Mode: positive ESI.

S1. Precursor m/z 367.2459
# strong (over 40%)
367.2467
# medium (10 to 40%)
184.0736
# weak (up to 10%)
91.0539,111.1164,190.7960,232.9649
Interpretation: Fragments with one fitting formula: 111.1164 C8H15+, 91.0539 C7H7+. Retention 4.9 min.

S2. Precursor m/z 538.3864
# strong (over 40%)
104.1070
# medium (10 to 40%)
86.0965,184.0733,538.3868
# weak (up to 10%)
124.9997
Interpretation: Tentatively the lipid LPC 19:0 (C27H56NO7P, [M+H]+). Estimated probability 0.55. Retention 4.9 min.
Assigned peaks: 86.0965: C5H12N+; 104.1070: C5H14NO+; 124.9997: C2H6O4P+; 538.3868: C27H57NO7P+ precursor

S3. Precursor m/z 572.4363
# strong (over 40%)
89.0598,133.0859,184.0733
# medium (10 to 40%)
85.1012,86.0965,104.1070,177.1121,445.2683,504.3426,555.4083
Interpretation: Precursor loses NH3 to 555.4083. Fragments with one fitting formula: 133.0859 C6H13O3+, 104.1070 C5H14NO+, 89.0598 C4H9O2+, 86.0965 C5H12N+, 85.1012 C6H13+. Retention 4.9 min.

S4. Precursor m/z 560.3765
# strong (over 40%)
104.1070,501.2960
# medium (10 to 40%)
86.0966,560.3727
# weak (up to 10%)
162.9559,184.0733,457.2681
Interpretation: Fragments with one fitting formula: 104.1070 C5H14NO+, 86.0966 C5H12N+. Retention 5.0 min.

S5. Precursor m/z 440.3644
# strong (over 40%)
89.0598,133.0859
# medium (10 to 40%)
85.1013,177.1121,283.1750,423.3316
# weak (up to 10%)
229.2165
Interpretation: Fragments with one fitting formula: 133.0859 C6H13O3+, 89.0598 C4H9O2+, 85.1013 C6H13+. Retention 5.0 min.

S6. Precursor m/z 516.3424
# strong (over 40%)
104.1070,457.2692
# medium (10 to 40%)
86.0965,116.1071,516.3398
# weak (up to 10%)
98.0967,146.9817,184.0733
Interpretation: Ion C25H52NNaO6P+, likely [M+Na]+ of C25H52NO6P; structure open. Class: Glycerophospholipids. Estimated probability 0.98. Retention 5.0 min.
Assigned peaks: 86.0965: C5H12N+; 98.0967: C6H12N+; 104.1070: C5H14NO+; 116.1071: C6H14NO+; 146.9817: C2H5NaO4P+; 457.2692: C22H43NaO6P+; 516.3398: C25H52NNaO6P+ precursor

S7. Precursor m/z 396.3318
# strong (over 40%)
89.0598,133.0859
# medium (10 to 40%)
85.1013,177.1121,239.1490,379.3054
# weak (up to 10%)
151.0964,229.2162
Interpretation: [M+NH4]+ of C20H42O6; a weak lead is 2-[2-[2-[2-(2-decoxyethoxy)ethoxy]ethoxy]ethoxy]ethanol, CCCCCCCCCCOCCOCCOCCOCCOCCO or something close to it. Class: Organooxygen compounds. Estimated probability 0.51. Retention 5.0 min.
Assigned peaks: 85.1013: C6H13+; 89.0598: C4H9O2+; 133.0859: C6H13O3+; 151.0964: C6H15O4+; 177.1121: C8H17O4+; 239.1490: C10H23O6+; 379.3054: C20H43O6+
Chance of each structure for C20H42O6 [M+NH4]+: 0.51 2-[2-[2-[2-(2-decoxyethoxy)ethoxy]ethoxy]ethoxy]ethanol, CCCCCCCCCCOCCOCCOCCOCCOCCO; 0.06 CCCCC(C)CCCCOCCOCCOCCOCCOCCO; 0.05 CCCCCCC(C)CCOCCOCCOCCOCCOCCO; 0.04 CC(C)CCCCCCCOCCOCCOCCOCCOCCO; 0.04 CCCCCC(C)CCCOCCOCCOCCOCCOCCO; 0.30 something else

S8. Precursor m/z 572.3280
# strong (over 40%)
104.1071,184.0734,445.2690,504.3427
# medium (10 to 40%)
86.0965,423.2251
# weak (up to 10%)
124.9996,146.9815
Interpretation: Fragments with one fitting formula: 104.1071 C5H14NO+, 86.0965 C5H12N+. Retention 5.0 min.

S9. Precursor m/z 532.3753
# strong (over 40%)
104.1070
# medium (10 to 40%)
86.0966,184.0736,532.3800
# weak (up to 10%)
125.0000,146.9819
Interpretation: Tentatively the lipid LPC O-20:3 (C28H54NO6P, [M+H]+). Estimated probability 0.79. Retention 5.0 min.
Assigned peaks: 86.0966: C5H12N+; 104.1070: C5H14NO+; 125.0000: C2H6O4P+; 532.3800: C28H55NO6P+ precursor

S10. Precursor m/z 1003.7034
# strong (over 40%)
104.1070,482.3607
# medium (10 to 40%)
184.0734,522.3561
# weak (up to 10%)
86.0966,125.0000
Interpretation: Fragments with one fitting formula: 104.1070 C5H14NO+, 86.0966 C5H12N+. Retention 5.0 min.

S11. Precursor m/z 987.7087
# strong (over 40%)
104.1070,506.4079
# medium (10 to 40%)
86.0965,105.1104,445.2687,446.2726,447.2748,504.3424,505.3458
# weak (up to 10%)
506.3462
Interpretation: Fragments with one fitting formula: 104.1070 C5H14NO+, 86.0965 C5H12N+. Retention 5.0 min.

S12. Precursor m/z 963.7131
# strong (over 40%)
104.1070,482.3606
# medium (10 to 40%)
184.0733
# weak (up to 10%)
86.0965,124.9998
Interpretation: Ion formula probably C48H105N2O12P2+. Class: Glycerophospholipids. Estimated probability 0.89. Retention 5.0 min.
Assigned peaks: 86.0965: C5H12N+; 104.1070: C5H14NO+; 124.9998: C2H6O4P+; 482.3606: C24H53NO6P+

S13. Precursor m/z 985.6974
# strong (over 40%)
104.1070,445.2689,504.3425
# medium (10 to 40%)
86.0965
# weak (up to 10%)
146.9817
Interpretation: Ion formula probably C48H104N2NaO12P2+. Class: Glycerophospholipids. Estimated probability 0.84. Retention 5.0 min.
Assigned peaks: 86.0965: C5H12N+; 104.1070: C5H14NO+; 504.3425: C24H52NNaO6P+

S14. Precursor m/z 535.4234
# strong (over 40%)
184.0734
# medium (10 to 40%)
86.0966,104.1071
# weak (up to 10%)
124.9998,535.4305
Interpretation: Ion formula probably C28H60N2O5P+. Estimated probability 0.83. Retention 5.1 min.
Assigned peaks: 86.0966: C5H12N+; 104.1071: C5H14NO+; 124.9998: C2H6O4P+

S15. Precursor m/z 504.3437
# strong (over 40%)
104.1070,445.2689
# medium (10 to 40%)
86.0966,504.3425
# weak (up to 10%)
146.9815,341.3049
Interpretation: Tentatively the lipid LPC O-16:0 (C24H52NO6P, [M+Na]+). Estimated probability 0.64. Retention 5.2 min.
Assigned peaks: 86.0966: C5H12N+; 104.1070: C5H14NO+; 146.9815: C2H5NaO4P+; 341.3049: C21H41O3+; 445.2689: C21H43NaO6P+; 504.3425: C24H52NNaO6P+ precursor

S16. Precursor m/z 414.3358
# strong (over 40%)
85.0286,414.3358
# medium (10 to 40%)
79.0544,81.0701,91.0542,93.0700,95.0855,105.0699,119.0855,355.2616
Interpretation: Likely the lipid FA 22:6 ester of choline (C27H44NO2, [M]+). Estimated probability 0.72. Retention 5.2 min.
Assigned peaks: 79.0544: C6H7+; 81.0701: C6H9+; 85.0286: C4H5O2+; 91.0542: C7H7+; 93.0700: C7H9+; 95.0855: C7H11+; 105.0699: C8H9+; 119.0855: C9H11+; 414.3358: C27H44NO2+ precursor

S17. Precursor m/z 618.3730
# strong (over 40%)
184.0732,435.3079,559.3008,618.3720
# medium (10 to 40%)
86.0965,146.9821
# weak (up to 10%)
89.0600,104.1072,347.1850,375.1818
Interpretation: Ion formula probably C29H58NNaO9P+. Estimated probability 0.55. Retention 5.3 min.
Assigned peaks: 86.0965: C5H12N+; 89.0600: C4H9O2+; 104.1072: C5H14NO+; 146.9821: C2H5NaO4P+; 435.3079: C24H44NaO5+; 559.3008: C26H49NaO9P+; 618.3720: C29H58NNaO9P+ precursor

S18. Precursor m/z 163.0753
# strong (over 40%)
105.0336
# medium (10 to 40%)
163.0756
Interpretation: Ion C10H11O2+, likely [M+H]+ of C10H10O2; structure open. Estimated probability 0.87. Retention 5.3 min.
Assigned peaks: 105.0336: C7H5O+; 163.0756: C10H11O2+ precursor
Chance of each structure for C10H10O2 [M+H]+: 0.34 Allyl benzoate, C=CCOC(=O)c1ccccc1; 0.22 Benzoylacetone, CC(=O)CC(=O)c1ccccc1; 0.08 1-(7-methoxycyclohepta-1,3,4,6-tetraen-1-yl)ethanone, COC1=CC=C=CC=C1C(C)=O; 0.36 something else

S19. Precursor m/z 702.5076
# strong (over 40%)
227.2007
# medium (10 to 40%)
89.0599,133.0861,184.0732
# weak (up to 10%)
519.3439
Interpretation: Ranked ion formulas (unconfirmed): C38H73NO8P+ (90% of fragment height). Top candidate: [M+H]+ of C38H72NO8P. Assuming C38H73NO8P+: peaks explained: 519.3439 C27H52O7P+, 227.2007 C14H27O2+. Retention 5.3 min.

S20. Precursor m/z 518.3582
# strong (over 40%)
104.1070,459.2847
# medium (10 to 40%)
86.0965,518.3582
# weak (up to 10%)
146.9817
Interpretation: Likely the lipid LPC O-17:0 (C25H54NO6P, [M+Na]+). Estimated probability 0.74. Retention 5.3 min.
Assigned peaks: 86.0965: C5H12N+; 104.1070: C5H14NO+; 146.9817: C2H5NaO4P+; 459.2847: C22H45NaO6P+; 518.3582: C25H54NNaO6P+ precursor

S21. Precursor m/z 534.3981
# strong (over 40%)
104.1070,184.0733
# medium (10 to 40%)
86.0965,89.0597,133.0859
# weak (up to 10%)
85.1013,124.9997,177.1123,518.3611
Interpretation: Fragments with one fitting formula: 133.0859 C6H13O3+, 104.1070 C5H14NO+, 89.0597 C4H9O2+, 86.0965 C5H12N+. Retention 5.3 min.

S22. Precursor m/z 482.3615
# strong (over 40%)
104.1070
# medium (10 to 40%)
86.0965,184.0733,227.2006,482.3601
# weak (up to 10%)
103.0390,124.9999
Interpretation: Likely the lipid LPC O-16:0 (C24H52NO6P, [M+H]+). Estimated probability 0.82. Retention 5.4 min.
Assigned peaks: 86.0965: C5H12N+; 103.0390: C4H7O3+; 104.1070: C5H14NO+; 124.9999: C2H6O4P+; 227.2006: C14H27O2+; 482.3601: C24H53NO6P+ precursor

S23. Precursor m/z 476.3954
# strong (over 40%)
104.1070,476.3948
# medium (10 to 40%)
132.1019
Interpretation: Ranked ion formulas (unconfirmed): C26H54NO6+ (94% of fragment height). Fragments with one fitting formula: 132.1019 C6H14NO2+, 104.1070 C5H14NO+. Retention 5.4 min.

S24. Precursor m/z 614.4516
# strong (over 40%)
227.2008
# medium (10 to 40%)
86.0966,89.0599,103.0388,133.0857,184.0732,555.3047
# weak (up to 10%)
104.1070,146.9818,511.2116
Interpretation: Fragments with one fitting formula: 133.0857 C6H13O3+, 104.1070 C5H14NO+, 103.0388 C4H7O3+, 89.0599 C4H9O2+, 86.0966 C5H12N+. Retention 5.4 min.

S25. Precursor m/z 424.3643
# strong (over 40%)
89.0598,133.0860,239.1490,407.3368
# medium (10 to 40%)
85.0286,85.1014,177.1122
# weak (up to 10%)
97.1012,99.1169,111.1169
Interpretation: Likely Laureth-5, CCCCCCCCCCCCOCCOCCOCCOCCOCCO or a close isomer (C22H46O6, [M+NH4]+). Class: Organooxygen compounds. Estimated probability 0.81. Retention 5.4 min.
Assigned peaks: 85.0286: C4H5O2+; 85.1014: C6H13+; 97.1012: C7H13+; 99.1169: C7H15+; 111.1169: C8H15+; 239.1490: C10H23O6+; 407.3368: C22H47O6+
Chance of each structure for C22H46O6 [M+NH4]+: 0.81 Laureth-5, CCCCCCCCCCCCOCCOCCOCCOCCOCCO; 0.19 something else

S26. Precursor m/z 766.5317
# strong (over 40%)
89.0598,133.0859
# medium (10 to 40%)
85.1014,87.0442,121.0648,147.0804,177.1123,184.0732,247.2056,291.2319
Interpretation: [M+NH4]+ of C39H72O13; a weak lead is CCCCCCCCCc1ccc(OCCOCCOCCOCCOCCOCCOCCOCCOCCOCCOCCOCCO)cc1 or something close to it. Estimated probability 0.52. Retention 5.4 min.
Assigned peaks: 85.1014: C6H13+; 87.0442: C4H7O2+; 89.0598: C4H9O2+; 121.0648: C8H9O+; 133.0859: C6H13O3+; 147.0804: C10H11O+; 177.1123: C8H17O4+; 247.2056: C17H27O+; 291.2319: C19H31O2+
Chance of each structure for C39H72O13 [M+NH4]+: 0.33 CCCCCCCCCc1ccc(OCCOCCOCCOCCOCCOCCOCCOCCOCCOCCOCCOCCO)cc1; 0.04 CCCCCCC(C)(C)c1ccc(OCCOCCOCCOCCOCCOCCOCCOCCOCCOCCOCCOCCO)cc1; 0.63 something else

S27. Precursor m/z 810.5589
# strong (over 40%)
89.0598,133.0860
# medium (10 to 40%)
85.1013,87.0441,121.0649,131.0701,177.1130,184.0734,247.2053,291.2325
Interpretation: Fragments with one fitting formula: 133.0860 C6H13O3+, 131.0701 C6H11O3+, 121.0649 C8H9O+, 89.0598 C4H9O2+, 87.0441 C4H7O2+, 85.1013 C6H13+. Retention 5.4 min.

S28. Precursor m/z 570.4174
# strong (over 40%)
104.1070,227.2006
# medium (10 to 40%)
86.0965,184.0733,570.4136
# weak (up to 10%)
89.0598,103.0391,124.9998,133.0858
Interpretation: Ranked ion formulas (unconfirmed): C35H56NO5+ (94% of fragment height). Fragments with one fitting formula: 133.0858 C6H13O3+, 104.1070 C5H14NO+, 103.0391 C4H7O3+, 89.0598 C4H9O2+, 86.0965 C5H12N+. Retention 5.4 min.

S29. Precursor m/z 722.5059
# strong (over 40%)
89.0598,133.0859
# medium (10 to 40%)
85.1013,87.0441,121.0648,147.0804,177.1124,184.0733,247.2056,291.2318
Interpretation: [M+NH4]+ of C37H68O12; a weak lead is CCCCCCCCCc1ccc(OCCOCCOCCOCCOCCOCCOCCOCCOCCOCCOCCO)cc1 or something close to it. Class: Phenol ethers. Estimated probability 0.52. Retention 5.4 min.
Assigned peaks: 85.1013: C6H13+; 87.0441: C4H7O2+; 89.0598: C4H9O2+; 121.0648: C8H9O+; 133.0859: C6H13O3+; 147.0804: C10H11O+; 177.1124: C8H17O4+; 247.2056: C17H27O+; 291.2318: C19H31O2+
Chance of each structure for C37H68O12 [M+NH4]+: 0.37 CCCCCCCCCc1ccc(OCCOCCOCCOCCOCCOCCOCCOCCOCCOCCOCCO)cc1; 0.11 CCCCCCC(C)(C)c1ccc(OCCOCCOCCOCCOCCOCCOCCOCCOCCOCCOCCO)cc1; 0.06 CCC(C)CCC(CC)c1ccc(OCCOCCOCCOCCOCCOCCOCCOCCOCCOCCOCCO)cc1; 0.46 something else

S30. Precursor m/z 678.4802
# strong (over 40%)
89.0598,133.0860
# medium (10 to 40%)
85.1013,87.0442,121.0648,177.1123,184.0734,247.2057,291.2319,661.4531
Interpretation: [M+NH4]+ of C35H64O11; a weak lead is CCCCCCCCCc1ccc(OCCOCCOCCOCCOCCOCCOCCOCCOCCOCCO)cc1 or something close to it. Class: Phenol ethers. Estimated probability 0.52. Retention 5.4 min.
Assigned peaks: 85.1013: C6H13+; 87.0442: C4H7O2+; 89.0598: C4H9O2+; 121.0648: C8H9O+; 133.0860: C6H13O3+; 177.1123: C8H17O4+; 247.2057: C17H27O+; 291.2319: C19H31O2+; 661.4531: C35H65O11+
Chance of each structure for C35H64O11 [M+NH4]+: 0.18 CCCCCCCCCc1ccc(OCCOCCOCCOCCOCCOCCOCCOCCOCCOCCO)cc1; 0.14 CCCCCCC(C)(C)c1ccc(OCCOCCOCCOCCOCCOCCOCCOCCOCCOCCO)cc1; 0.06 CC(C)CC(C)CC(C)c1ccc(OCCOCCOCCOCCOCCOCCOCCOCCOCCOCCO)cc1; 0.62 something else

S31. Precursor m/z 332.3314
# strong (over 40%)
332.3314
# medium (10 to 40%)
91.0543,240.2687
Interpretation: [M]+ of C23H42N; a weak lead is Benzyl-dimethyl-tetradecylammonium, CCCCCCCCCCCCCC[N+](C)(C)Cc1ccccc1 or something close to it. Class: Benzene and substituted derivatives. Estimated probability 0.60. Retention 5.4 min.
Assigned peaks: 91.0543: C7H7+; 240.2687: C16H34N+; 332.3314: C23H42N+ precursor
Chance of each structure: 0.60 Benzyl-dimethyl-tetradecylammonium, CCCCCCCCCCCCCC[N+](C)(C)Cc1ccccc1 as [M]+; 0.04 Piptamine(antibiotic), CCCCCCCCCCCCCCCN(C)Cc1ccccc1 as [M+H]+; 0.04 N-benzylhexadecan-1-amine, CCCCCCCCCCCCCCCCNCc1ccccc1 as [M+H]+; 0.32 something else

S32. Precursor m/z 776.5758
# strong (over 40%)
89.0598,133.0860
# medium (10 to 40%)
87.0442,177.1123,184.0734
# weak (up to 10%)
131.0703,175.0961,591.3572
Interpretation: Fragments with one fitting formula: 133.0860 C6H13O3+, 89.0598 C4H9O2+, 87.0442 C4H7O2+. Retention 5.5 min.

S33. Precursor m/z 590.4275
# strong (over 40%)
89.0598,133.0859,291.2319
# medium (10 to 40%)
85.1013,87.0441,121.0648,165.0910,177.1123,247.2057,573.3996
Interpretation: [M+NH4]+ of C31H56O9; a weak lead is CCCCCCCCCc1ccc(OCCOCCOCCOCCOCCOCCOCCOCCO)cc1 or something close to it. Class: Phenol ethers. Estimated probability 0.52. Retention 5.5 min.
Assigned peaks: 85.1013: C6H13+; 87.0441: C4H7O2+; 121.0648: C8H9O+; 165.0910: C10H13O2+; 247.2057: C17H27O+; 291.2319: C19H31O2+; 573.3996: C31H57O9+
Chance of each structure for C31H56O9 [M+NH4]+: 0.30 CCCCCCCCCc1ccc(OCCOCCOCCOCCOCCOCCOCCOCCO)cc1; 0.20 CCCCCCC(C)(C)c1ccc(OCCOCCOCCOCCOCCOCCOCCOCCO)cc1; 0.50 something else

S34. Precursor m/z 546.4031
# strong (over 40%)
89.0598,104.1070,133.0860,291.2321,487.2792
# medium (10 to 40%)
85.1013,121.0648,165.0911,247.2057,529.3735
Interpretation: Ion formula probably C29H56NO8+. Estimated probability 0.76. Retention 5.5 min.
Assigned peaks: 85.1013: C6H13+; 121.0648: C8H9O+; 165.0911: C10H13O2+; 247.2057: C17H27O+; 291.2321: C19H31O2+; 529.3735: C29H53O8+

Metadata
Organism or sample type: Tunicata
Instrument: Q Exactive
Preparation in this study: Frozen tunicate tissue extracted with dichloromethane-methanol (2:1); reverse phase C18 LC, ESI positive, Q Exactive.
Sample metadata: method: C18 reverse phase, ESI positive, Q Exactive; extract: dichloromethane-methanol (2:1); material: tunicate tissue; strain: Didemnum sp - Yellow
Dataset: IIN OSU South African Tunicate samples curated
